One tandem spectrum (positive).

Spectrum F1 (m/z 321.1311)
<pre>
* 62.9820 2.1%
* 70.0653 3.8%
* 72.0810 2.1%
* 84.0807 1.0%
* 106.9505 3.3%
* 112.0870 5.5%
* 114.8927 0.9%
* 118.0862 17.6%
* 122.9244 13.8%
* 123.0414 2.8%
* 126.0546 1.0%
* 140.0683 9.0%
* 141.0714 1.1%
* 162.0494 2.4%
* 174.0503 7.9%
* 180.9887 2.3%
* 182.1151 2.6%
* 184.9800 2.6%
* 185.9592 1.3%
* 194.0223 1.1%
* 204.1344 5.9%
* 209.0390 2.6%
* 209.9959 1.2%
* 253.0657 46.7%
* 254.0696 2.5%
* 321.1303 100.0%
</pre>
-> Low-mass fragments fit 118.0862 C5H12NO2+, 112.0870 C5H10N3+, 70.0653 C4H8N+. Formula: undetermined. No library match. RT 0.3 min.

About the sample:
Source: Homo sapiens
Instrument: Q Exactive
Study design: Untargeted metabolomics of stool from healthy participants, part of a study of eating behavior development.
Clinical group: healthy
Material: stool
Extract: ethanol-water (9:1)
Method: C18 RP-UHPLC, Q Exactive, positive mode
Dataset: SEED Group - Eating behavior development in infants
